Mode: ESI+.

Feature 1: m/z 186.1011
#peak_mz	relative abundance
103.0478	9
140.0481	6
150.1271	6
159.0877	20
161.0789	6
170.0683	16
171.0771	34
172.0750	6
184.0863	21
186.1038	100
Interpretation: Unknown. RT = 224 s

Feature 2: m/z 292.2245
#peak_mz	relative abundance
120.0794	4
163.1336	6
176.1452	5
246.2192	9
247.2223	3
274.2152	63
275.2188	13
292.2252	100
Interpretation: Likely formula C18H29NO2 ([M+H]+, ion C18H30NO2+). This scan alone may not settle the call. RT = 239 s.
Peak formulas, by exact mass: m/z 292.2252 C18H30NO2+ precursor; m/z 274.2152 C18H28NO+ loss of H2O; m/z 246.2192 C17H28N+ loss of CH2O2; m/z 120.0794 C8H10N+ loss of C10H20O2

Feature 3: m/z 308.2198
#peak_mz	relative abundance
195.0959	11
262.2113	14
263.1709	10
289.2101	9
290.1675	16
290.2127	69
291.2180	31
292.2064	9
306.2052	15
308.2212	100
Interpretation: Tentative composition C18H30NO3+. RT = 239 s

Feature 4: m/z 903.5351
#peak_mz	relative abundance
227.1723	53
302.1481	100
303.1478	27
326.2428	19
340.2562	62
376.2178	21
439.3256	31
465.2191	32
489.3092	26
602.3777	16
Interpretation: Tentative composition C48H71N8O9+. RT = 254 s.
Peak formulas, by exact mass: m/z 340.2562 C18H34N3O3+; m/z 302.1481 C16H20N3O3+

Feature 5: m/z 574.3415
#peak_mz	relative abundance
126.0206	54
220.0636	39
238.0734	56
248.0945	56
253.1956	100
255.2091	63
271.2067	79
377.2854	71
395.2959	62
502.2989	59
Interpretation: [M+H]+ of C29H51NO8S; a weak lead is CC(CCC(O)C(C)C(=O)NCCS(=O)(=O)O)C1CCC2C3C(O)CC4CC(O)CCC4(C)C3CC(O)C12C or something close to it. This scan alone may not settle the call. RT = 263 s.
Possible structures for C29H51NO8S [M+H]+ (probability): CC(CCC(O)C(C)C(=O)NCCS(=O)(=O)O)C1CCC2C3C(O)CC4CC(O)CCC4(C)C3CC(O)C12C, p=17%; something else, p=83%
Peak formulas, by exact mass: m/z 502.2989 C29H44NO4S+ loss of H8O4; m/z 271.2067 C16H31OS+; m/z 255.2091 C19H27+; m/z 253.1956 C16H29S+; m/z 248.0945 C10H18NO4S+; m/z 238.0734 C8H16NO5S+; m/z 220.0636 C8H14NO4S+; m/z 126.0206 C2H8NO3S+

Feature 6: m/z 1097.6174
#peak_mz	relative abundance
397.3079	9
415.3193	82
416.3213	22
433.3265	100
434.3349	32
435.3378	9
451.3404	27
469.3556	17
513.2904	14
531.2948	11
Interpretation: Tentative composition C54H97O18S2+. RT = 268 s.
Peak formulas, by exact mass: m/z 433.3265 C27H45O4+

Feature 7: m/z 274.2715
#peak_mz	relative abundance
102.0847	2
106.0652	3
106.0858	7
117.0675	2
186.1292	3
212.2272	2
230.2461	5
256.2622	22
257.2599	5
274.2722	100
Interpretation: Tentative composition C16H36NO2+. RT = 284 s.
Peak formulas, by exact mass: m/z 274.2722 C16H36NO2+ precursor; m/z 256.2622 C16H34NO+ loss of H2O; m/z 230.2461 C14H32NO+ loss of C2H4O; m/z 106.0858 C4H12NO2+ loss of C12H24

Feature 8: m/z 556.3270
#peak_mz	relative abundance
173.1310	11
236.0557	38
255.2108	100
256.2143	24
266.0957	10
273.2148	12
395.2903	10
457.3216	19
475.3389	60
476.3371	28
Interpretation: Ion formula C29H50NO7S+; adduct and structure open. This scan alone may not settle the call. RT = 288 s.
Peak formulas, by exact mass: m/z 475.3389 C29H47O5+ loss of H3NO2S; m/z 395.2903 C27H39O2+ loss of C2H11NO5S; m/z 236.0557 C8H14NO5S+; m/z 173.1310 C13H17+

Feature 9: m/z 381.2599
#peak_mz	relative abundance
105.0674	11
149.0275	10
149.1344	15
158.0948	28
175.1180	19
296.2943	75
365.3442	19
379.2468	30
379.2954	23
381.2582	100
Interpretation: No confident match or formula. RT = 295 s

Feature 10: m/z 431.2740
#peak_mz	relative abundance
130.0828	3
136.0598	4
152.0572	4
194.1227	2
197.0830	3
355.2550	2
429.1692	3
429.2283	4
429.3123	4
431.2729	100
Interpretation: Ion formula C24H40NaO5+; adduct and structure open. This scan alone may not settle the call. RT = 298 s

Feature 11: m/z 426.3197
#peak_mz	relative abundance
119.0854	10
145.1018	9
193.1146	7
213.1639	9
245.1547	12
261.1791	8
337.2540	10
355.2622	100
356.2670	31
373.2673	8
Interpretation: [M+NH4]+ of C24H40O5; a weak lead is cholic acid, CC(CCC(=O)O)C1CCC2C3C(O)CC4CC(O)CCC4(C)C3CC(O)C12C or something close to it. RT = 298 s.
Possible structures for C24H40O5 [M+NH4]+ (probability): cholic acid, CC(CCC(=O)O)C1CCC2C3C(O)CC4CC(O)CCC4(C)C3CC(O)C12C, p=28%; Muricholic acid, CC(CCC(=O)O)C1CCC2C3C(O)C(O)C4CC(O)CCC4(C)C3CCC12C, p=15%; 1,3,12-Trihydroxycholan-24-oic acid, CC(CCC(=O)O)C1CCC2C3CCC4CC(O)CC(O)C4(C)C3CC(O)C12C, p=5%; something else, p=52%
Peak formulas, by exact mass: m/z 355.2622 C24H35O2+ loss of H9NO3; m/z 213.1639 C16H21+; m/z 119.0854 C9H11+

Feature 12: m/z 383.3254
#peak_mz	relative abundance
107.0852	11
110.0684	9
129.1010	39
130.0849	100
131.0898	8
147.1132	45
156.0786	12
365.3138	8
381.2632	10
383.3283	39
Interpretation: Likely formula C22H42N2O3 ([M+H]+, ion C22H43N2O3+). RT = 311 s.
Peak formulas, by exact mass: m/z 383.3283 C22H43N2O3+ precursor; m/z 365.3138 C22H41N2O2+ loss of H2O; m/z 156.0786 C11H10N+; m/z 130.0849 C6H12NO2+; m/z 129.1010 C6H13N2O+; m/z 107.0852 C8H11+

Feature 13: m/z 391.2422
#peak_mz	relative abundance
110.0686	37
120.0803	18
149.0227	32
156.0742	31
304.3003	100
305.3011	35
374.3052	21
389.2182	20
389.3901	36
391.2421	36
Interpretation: By mass alone: 120.0803 C8H10N+. RT = 319 s

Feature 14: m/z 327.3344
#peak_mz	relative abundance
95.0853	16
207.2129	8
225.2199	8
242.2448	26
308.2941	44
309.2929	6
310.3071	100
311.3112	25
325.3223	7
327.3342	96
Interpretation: Likely formula C20H42N2O ([M+H]+, ion C20H43N2O+). RT = 325 s.
Peak formulas, by exact mass: m/z 327.3342 C20H43N2O+ precursor; m/z 310.3071 C20H40NO+ loss of NH3; m/z 242.2448 C15H32NO+ loss of C5H11N; m/z 225.2199 C15H29O+ loss of C5H14N2; m/z 95.0853 C7H11+

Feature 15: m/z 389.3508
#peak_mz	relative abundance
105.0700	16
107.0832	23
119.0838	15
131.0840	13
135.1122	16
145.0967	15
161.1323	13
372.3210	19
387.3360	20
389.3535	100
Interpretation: Ion formula C25H45N2O+; adduct and structure open. RT = 330 s

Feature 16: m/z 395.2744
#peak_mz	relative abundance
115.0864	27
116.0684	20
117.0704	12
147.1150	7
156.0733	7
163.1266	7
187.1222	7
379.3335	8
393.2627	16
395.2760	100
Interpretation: By mass alone: 116.0684 C5H10NO2+, 115.0864 C5H11N2O+. RT = 334 s

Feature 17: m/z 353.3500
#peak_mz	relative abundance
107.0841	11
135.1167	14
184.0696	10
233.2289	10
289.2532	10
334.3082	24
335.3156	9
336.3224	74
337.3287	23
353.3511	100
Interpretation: Likely formula C22H44N2O ([M+H]+, ion C22H45N2O+). RT = 334 s.
Peak formulas, by exact mass: m/z 353.3511 C22H45N2O+ precursor; m/z 336.3224 C22H42NO+ loss of NH3; m/z 135.1167 C10H15+; m/z 107.0841 C8H11+

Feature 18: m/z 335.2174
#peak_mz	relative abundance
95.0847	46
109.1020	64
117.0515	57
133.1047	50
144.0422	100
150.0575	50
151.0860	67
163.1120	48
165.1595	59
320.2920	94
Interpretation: Tentative composition C20H31O4+. This scan alone may not settle the call. RT = 334 s

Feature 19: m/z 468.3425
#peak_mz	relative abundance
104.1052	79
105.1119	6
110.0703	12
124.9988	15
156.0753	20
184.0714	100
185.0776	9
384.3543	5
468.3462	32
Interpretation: A weak lead: LPC O-15:0, C23H50NO6P, [M+H]+. RT = 344 s.
Peak formulas, by exact mass: m/z 468.3462 C23H51NO6P+ precursor; m/z 184.0714 C5H15NO4P+; m/z 124.9988 C2H6O4P+; m/z 104.1052 C5H14NO+

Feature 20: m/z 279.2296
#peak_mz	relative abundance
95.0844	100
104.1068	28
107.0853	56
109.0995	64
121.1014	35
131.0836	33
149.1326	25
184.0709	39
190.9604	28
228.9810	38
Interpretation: By mass alone: 149.1326 C11H17+, 107.0853 C8H11+, 104.1068 C5H14NO+. RT = 364 s

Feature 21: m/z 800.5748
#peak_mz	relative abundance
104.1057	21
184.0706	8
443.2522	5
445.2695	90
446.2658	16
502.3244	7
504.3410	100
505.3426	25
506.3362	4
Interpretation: Tentative composition C44H83NO9P+. Likely class: Glycerophospholipids. RT = 364 s.
Peak formulas, by exact mass: m/z 504.3410 C26H51NO6P+; m/z 502.3244 C26H49NO6P+; m/z 446.2658 C22H41NO6P+; m/z 445.2695 C23H42O6P+; m/z 443.2522 C23H40O6P+; m/z 184.0706 C5H15NO4P+; m/z 104.1057 C5H14NO+

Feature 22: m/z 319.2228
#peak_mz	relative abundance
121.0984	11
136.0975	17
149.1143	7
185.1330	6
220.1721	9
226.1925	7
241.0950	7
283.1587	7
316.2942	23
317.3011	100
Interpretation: Tentative composition C20H31O3+. This scan alone may not settle the call. RT = 365 s

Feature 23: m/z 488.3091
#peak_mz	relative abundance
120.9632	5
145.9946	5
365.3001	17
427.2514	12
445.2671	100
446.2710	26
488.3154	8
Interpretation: Likely formula C23H48NO6P ([M+Na]+, ion C23H48NNaO6P+). RT = 366 s.
Peak formulas, by exact mass: m/z 445.2671 C21H43NaO6P+ loss of C2H5N; m/z 365.3001 C21H42NaO3+ loss of C2H6NO3P

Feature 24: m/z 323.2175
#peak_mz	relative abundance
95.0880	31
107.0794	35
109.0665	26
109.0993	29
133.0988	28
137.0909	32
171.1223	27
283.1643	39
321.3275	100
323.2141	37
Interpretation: Unassigned. RT = 371 s

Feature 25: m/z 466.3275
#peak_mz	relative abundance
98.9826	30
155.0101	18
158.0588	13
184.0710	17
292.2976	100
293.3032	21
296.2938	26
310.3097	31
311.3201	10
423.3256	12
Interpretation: Probably LPE O-18:1, C23H48NO6P, as [M+H]+. RT = 373 s.
Peak formulas, by exact mass: m/z 310.3097 C20H40NO+ loss of C3H9O5P; m/z 296.2938 C19H38NO+ loss of C4H11O5P; m/z 292.2976 C20H38N+ loss of C3H11O6P; m/z 184.0710 C5H15NO4P+; m/z 158.0588 C10H8NO+; m/z 155.0101 C3H8O5P+; m/z 98.9826 H4O4P+

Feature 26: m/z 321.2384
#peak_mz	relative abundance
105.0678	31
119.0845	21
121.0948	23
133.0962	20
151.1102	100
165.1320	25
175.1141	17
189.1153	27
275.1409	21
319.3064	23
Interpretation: Tentative composition C20H33O3+. This scan alone may not settle the call. Some main peaks are unassigned, so the spectrum may be mixed. RT = 377 s

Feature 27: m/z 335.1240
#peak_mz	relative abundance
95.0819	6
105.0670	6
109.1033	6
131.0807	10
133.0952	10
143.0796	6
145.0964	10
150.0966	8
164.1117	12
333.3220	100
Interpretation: Ion formula C19H20NaO4+; adduct and structure open. Another ion of the same compound would help confirm this. Some main peaks are unassigned, so the spectrum may be mixed. RT = 379 s

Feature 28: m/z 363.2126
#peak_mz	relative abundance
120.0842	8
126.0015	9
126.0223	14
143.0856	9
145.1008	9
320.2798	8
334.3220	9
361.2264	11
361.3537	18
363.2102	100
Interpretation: Ion formula C19H32NaO5+; adduct and structure open. Another ion of the same compound would help confirm this. RT = 389 s

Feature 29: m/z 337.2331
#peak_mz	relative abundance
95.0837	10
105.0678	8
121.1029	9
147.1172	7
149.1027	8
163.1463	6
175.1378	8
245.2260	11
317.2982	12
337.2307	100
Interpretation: Tentative composition C18H34NaO4+. Another ion of the same compound would help confirm this. RT = 394 s

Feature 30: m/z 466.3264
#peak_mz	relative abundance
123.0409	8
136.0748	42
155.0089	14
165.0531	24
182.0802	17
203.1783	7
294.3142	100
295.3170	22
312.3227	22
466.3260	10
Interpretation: Likely formula C23H48NO6P ([M+H]+, ion C23H49NO6P+). RT = 399 s.
Peak formulas, by exact mass: m/z 466.3260 C23H49NO6P+ precursor; m/z 312.3227 C20H42NO+ loss of C3H7O5P; m/z 294.3142 C20H40N+ loss of C3H9O6P; m/z 203.1783 C15H23+; m/z 182.0802 C9H12NO3+; m/z 165.0531 C9H9O3+; m/z 155.0089 C3H8O5P+; m/z 136.0748 C8H10NO+

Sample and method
Source given for the study: animalia
Instrument: maXis
Preparation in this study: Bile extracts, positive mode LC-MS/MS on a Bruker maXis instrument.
Method: positive mode LC-MS/MS, maXis
Material: intestine
Project: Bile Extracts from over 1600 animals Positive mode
Keywords: Bile Acids, Animals, Bile Salts
